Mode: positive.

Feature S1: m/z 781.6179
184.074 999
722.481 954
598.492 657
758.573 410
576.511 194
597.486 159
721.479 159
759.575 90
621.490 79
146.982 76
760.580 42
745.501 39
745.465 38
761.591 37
Lipid SM 40:4;O2 (C45H85N2O6P, [M+H]+); chains and positions are not fixed. Elutes at 378 s.

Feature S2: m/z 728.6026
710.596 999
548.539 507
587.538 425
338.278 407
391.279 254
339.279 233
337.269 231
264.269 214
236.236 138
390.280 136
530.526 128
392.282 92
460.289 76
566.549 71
Ion C42H82NO8+, likely [M+H]+ of C42H81NO8; structure open. Class: Sphingolipids. Elutes at 413 s.
Annotated peaks: m/z 710.596 C42H80NO7+; m/z 587.538 C39H71O3+; m/z 566.549 C36H72NO3+; m/z 548.539 C36H70NO2+; m/z 460.289 C23H42NO8+; m/z 390.280 C27H36NO+; m/z 264.269 C18H34N+

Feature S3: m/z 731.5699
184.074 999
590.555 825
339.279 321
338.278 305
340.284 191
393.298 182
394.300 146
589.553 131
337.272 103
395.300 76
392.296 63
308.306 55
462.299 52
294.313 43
Best ion formula, uncertain: C40H80N2O7P+. Elutes at 443 s.
Annotated peaks: m/z 590.555 C38H72NO3+; m/z 462.299 C23H45NO6P+; m/z 340.284 C20H38NO3+; m/z 184.074 C5H15NO4P+

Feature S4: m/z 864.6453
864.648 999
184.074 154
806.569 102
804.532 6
Ion C50H91NO8P+, likely [M+H]+ of C50H90NO8P; structure open. Class: Glycerophospholipids. Elutes at 450 s.
Annotated peaks: m/z 864.648 C50H91NO8P+ precursor; m/z 806.569 C46H81NO8P+; m/z 184.074 C5H15NO4P+

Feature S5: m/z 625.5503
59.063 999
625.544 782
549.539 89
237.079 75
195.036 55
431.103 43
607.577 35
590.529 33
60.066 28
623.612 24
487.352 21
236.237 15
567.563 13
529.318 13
Ion formula C37H73N2O5+; adduct and structure open. Another ion of the same compound would help confirm this. Elutes at 452 s.

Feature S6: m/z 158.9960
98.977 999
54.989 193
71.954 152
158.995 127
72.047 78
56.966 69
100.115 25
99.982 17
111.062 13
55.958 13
Likely inorganic or metal-containing ion. Elutes at 459 s.

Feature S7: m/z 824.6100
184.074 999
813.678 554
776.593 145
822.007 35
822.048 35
Best ion formula, uncertain: C45H88NNaO8P+. Another ion of the same compound would help confirm this. Elutes at 463 s.
Annotated peaks: m/z 776.593 C44H84NNaO6P+

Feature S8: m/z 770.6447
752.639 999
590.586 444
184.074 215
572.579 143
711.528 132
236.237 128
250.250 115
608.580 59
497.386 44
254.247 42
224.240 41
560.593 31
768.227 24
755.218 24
Likely the lipid HexCer 39:1;O2 (C45H87NO8, [M+H]+). Elutes at 464 s.
Annotated peaks: m/z 752.639 C45H86NO7+; m/z 608.580 C42H74NO+; m/z 590.586 C39H76NO2+; m/z 572.579 C39H74NO+; m/z 497.386 C29H53O6+; m/z 254.247 C16H32NO+; m/z 236.237 C16H30N+

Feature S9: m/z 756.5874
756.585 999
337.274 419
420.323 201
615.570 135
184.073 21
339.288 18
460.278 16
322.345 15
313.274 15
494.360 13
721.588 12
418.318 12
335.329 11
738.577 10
Losses from the precursor: C2H8NO4P to 615.570. Candidate ion formulas, none certain: C41H84NNaO7P+ 0.51. The first would be C41H84NO7P as [M+Na]+. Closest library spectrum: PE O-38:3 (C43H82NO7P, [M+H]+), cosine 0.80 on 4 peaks; too weak to name it. Elutes at 477 s.

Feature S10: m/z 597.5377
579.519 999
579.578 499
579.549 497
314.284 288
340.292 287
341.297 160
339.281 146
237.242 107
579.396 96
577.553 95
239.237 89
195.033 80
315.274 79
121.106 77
Best ion formula, uncertain: C37H71O5+. What was isolated is the M+2 isotope of that ion. Elutes at 485 s.

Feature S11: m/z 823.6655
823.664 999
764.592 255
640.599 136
Lipid SM 41:1;O2 (C46H93N2O6P, [M+Na]+); chains and positions are not fixed. Elutes at 486 s.
Annotated peaks: m/z 823.664 C46H93N2NaO6P+ precursor; m/z 764.592 C43H84NNaO6P+

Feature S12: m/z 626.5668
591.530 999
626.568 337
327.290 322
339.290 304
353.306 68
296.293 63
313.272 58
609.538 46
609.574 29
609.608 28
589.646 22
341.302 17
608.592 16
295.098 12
Ion formula C38H76NO5+; adduct and structure open. Elutes at 496 s.

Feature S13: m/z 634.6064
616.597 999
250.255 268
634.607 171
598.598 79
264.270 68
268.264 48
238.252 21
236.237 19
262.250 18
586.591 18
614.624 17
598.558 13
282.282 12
Ion formula C41H80NO3+; adduct and structure open. Elutes at 500 s.

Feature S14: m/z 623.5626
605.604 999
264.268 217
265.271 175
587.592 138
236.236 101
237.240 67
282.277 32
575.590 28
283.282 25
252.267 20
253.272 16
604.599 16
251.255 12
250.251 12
Ion formula C39H75O5+; adduct and structure open. Much of the strong signal is not assigned to this ion. Elutes at 513 s.

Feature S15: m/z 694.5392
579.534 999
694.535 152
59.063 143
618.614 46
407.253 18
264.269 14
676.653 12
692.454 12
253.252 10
Best ion formula, uncertain: C37H77NO8P+. Another ion of the same compound would help confirm this. Elutes at 524 s.

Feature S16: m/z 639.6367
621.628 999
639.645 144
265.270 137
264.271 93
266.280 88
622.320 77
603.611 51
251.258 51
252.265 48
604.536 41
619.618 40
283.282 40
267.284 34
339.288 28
Losses from the precursor: H2O to 621.628. Candidate ion formulas, none certain: C40H83N2O3+ 0.88. The first would be C40H82N2O3 as [M+H]+. Under C40H83N2O3+: fragment formulas: 621.628 C40H81N2O2+, 264.271 C18H34N+. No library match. Elutes at 526 s.

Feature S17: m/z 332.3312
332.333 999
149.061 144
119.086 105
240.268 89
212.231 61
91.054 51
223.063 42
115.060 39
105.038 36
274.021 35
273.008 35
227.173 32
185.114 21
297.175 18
Best ion formula, uncertain: C23H42N+. Elutes at 541 s.

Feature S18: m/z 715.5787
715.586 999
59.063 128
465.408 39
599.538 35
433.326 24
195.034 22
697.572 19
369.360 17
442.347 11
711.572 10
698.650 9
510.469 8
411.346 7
Best ion formula, uncertain: C43H80NaO6+. Another ion of the same compound would help confirm this. Elutes at 557 s.

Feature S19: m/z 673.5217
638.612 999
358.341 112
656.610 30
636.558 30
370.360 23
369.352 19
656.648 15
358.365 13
Likely inorganic or metal-containing ion. Elutes at 560 s.

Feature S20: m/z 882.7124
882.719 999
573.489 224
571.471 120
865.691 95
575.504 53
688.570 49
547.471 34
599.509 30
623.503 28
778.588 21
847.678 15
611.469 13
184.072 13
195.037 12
Ion C55H96NO7+, likely [M+NH4]+ of C55H92O7; structure open. Class: Glycerolipids. Elutes at 563 s.
Annotated peaks: m/z 882.719 C55H96NO7+ precursor; m/z 865.691 C55H93O7+; m/z 847.678 C55H91O6+; m/z 623.503 C41H67O4+; m/z 611.469 C39H63O5+; m/z 599.509 C39H67O4+; m/z 575.504 C37H67O4+; m/z 573.489 C37H65O4+; m/z 571.471 C37H63O4+; m/z 547.471 C35H63O4+

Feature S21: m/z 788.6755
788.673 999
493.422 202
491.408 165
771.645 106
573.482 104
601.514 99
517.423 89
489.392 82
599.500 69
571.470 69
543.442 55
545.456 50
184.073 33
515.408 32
Ion formula C49H90NO6+; adduct and structure open. Elutes at 569 s.

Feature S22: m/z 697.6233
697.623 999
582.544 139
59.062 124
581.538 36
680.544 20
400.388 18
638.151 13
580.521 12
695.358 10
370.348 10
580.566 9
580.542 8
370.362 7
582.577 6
Likely inorganic or metal-containing ion. Elutes at 574 s.

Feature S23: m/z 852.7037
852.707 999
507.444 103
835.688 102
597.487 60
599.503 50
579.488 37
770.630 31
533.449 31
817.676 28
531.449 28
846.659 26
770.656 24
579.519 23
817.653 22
Best ion formula, uncertain: C54H94NO6+. Class: Glycerolipids. Elutes at 580 s.
Annotated peaks: m/z 852.707 C54H94NO6+ precursor; m/z 835.688 C54H91O6+; m/z 817.676 C54H89O5+; m/z 770.630 C48H84NO6+; m/z 599.503 C39H67O4+; m/z 597.487 C39H65O4+; m/z 579.519 C40H67O2+; m/z 507.444 C32H59O4+

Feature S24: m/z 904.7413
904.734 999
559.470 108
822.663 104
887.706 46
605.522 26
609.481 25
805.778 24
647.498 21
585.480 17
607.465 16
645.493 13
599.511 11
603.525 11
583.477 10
Best ion formula, uncertain: C58H98NO6+. Class: Glycerolipids. Elutes at 588 s.
Annotated peaks: m/z 904.734 C58H98NO6+ precursor; m/z 822.663 C52H88NO6+; m/z 645.493 C43H65O4+; m/z 559.470 C36H63O4+

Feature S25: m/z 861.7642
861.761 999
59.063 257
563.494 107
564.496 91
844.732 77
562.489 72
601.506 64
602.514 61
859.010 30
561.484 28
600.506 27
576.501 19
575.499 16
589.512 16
Best ion formula, uncertain: C53H101N2O6+. Another ion of the same compound would help confirm this. Elutes at 608 s.
Annotated peaks: m/z 861.761 C53H101N2O6+ precursor; m/z 602.514 C38H68NO4+; m/z 576.501 C36H66NO4+; m/z 575.499 C32H67N2O6+; m/z 564.496 C35H66NO4+; m/z 562.489 C35H64NO4+; m/z 561.484 C31H65N2O6+

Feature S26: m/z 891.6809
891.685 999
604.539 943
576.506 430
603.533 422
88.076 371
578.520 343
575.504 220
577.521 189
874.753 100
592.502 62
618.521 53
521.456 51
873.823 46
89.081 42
Best ion formula, uncertain: C55H96KO6+. Elutes at 608 s.
Annotated peaks: m/z 891.685 C55H96KO6+ precursor; m/z 577.521 C37H69O4+; m/z 575.504 C37H67O4+; m/z 521.456 C33H61O4+

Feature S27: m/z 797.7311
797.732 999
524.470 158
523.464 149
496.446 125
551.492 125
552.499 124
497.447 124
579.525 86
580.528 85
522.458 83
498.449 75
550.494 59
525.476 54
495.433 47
No confident formula. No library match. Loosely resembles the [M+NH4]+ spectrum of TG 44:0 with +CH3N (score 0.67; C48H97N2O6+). Elutes at 610 s.

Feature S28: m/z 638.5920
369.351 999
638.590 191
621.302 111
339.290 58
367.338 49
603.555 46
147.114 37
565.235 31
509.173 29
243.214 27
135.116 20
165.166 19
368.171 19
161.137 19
No confident formula. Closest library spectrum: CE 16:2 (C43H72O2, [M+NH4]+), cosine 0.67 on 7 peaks; too weak to name it. Elutes at 633 s.

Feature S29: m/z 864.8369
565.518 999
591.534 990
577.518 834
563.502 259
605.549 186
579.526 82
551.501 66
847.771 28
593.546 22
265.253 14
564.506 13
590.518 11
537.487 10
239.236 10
Best ion formula, uncertain: C55H110NO5+. Elutes at 644 s.

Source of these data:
Organism: Homo sapiens
Study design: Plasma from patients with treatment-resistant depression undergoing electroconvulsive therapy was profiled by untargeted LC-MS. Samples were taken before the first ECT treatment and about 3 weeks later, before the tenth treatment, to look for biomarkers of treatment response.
Time: about 3 weeks, before tenth ECT
Clinical group: treatment-resistant depression
Treatment: electroconvulsive therapy
Method: QTOF positive mode
Material: blood plasma
Study: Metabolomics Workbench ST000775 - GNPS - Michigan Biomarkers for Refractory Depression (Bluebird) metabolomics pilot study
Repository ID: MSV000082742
